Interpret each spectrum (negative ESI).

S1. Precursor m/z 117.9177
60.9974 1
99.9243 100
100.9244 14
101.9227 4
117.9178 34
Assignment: Likely inorganic or metal-containing ion. This scan alone may not settle the call. (p = 0.78) The spectrum may be mixed. Eluted at 1176 s. Energy setting: 21.5.

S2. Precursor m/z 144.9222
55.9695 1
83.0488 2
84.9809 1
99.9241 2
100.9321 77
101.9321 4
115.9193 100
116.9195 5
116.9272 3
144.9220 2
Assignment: Likely inorganic or metal-containing ion. (p = 0.80). Eluted at 1174 s. Energy setting: 21.5.

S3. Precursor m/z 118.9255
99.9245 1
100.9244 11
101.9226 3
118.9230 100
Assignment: Likely inorganic or metal-containing ion. (p = 0.80) The spectrum may be mixed. Eluted at 1173 s. Energy setting: 21.5.

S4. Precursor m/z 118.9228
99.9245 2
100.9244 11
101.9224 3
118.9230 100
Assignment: Likely inorganic or metal-containing ion. (p = 0.80) The spectrum may be mixed. Eluted at 1174 s. Energy setting: 21.5.

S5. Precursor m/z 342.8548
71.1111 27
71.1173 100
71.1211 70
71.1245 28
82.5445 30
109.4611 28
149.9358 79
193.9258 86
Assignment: Likely inorganic or metal-containing ion. This scan alone may not settle the call. (p = 0.78). Eluted at 1178 s. Energy setting: 21.5.

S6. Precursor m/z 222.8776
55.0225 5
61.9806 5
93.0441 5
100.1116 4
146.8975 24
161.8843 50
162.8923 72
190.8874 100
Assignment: Likely inorganic or metal-containing ion. (p = 0.80). Eluted at 1176 s. Energy setting: 21.5.

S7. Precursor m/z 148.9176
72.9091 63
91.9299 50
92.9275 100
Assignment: Likely inorganic or metal-containing ion. This scan alone may not settle the call. (p = 0.78). Eluted at 1177 s. Energy setting: 21.5.

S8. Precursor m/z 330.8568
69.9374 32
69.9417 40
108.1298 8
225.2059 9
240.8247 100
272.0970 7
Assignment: Likely inorganic or metal-containing ion. (p = 0.65). Eluted at 1173 s. Energy setting: 21.5.

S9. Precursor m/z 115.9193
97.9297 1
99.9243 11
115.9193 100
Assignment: Likely inorganic or metal-containing ion. This scan alone may not settle the call. (p = 0.78). Eluted at 1175 s. Energy setting: 21.5.

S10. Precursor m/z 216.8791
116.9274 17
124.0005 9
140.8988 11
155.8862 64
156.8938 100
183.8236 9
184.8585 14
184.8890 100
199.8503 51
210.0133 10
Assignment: Likely inorganic or metal-containing ion. (p = 0.80). Eluted at 1173 s. Energy setting: 21.5.

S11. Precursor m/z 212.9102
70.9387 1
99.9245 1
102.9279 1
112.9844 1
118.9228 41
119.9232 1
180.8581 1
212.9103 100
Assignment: Likely inorganic or metal-containing ion. (p = 0.80). Eluted at 1176 s. Energy setting: 21.5.

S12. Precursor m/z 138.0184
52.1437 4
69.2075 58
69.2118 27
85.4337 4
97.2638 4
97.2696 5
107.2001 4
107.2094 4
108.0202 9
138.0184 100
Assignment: Likely inorganic or metal-containing ion. This scan alone may not settle the call. (p = 0.78). Eluted at 1180 s. Energy setting: 21.5.

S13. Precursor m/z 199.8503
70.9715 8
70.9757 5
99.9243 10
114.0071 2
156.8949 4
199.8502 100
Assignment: Likely inorganic or metal-containing ion. (p = 0.80). Eluted at 1174 s. Energy setting: 21.5.

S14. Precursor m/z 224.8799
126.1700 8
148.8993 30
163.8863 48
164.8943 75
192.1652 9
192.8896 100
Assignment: Likely inorganic or metal-containing ion. (p = 0.80). Eluted at 1175 s. Energy setting: 21.5.

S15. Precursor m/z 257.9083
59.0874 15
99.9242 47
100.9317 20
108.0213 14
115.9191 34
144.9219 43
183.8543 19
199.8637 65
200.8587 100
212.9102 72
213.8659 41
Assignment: Likely inorganic or metal-containing ion. (p = 0.80). Eluted at 1173 s. Energy setting: 21.5.

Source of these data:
Source: Solanum lycopersicum
Mass spectrometer: Thermo Q Exactive Plus Orbitrap
Material: roots
Treatment: hypoxia (48 h waterlogging)
Method: C30 reversed phase, negative mode
Extract: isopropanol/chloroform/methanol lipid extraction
Strain: Moneymaker
This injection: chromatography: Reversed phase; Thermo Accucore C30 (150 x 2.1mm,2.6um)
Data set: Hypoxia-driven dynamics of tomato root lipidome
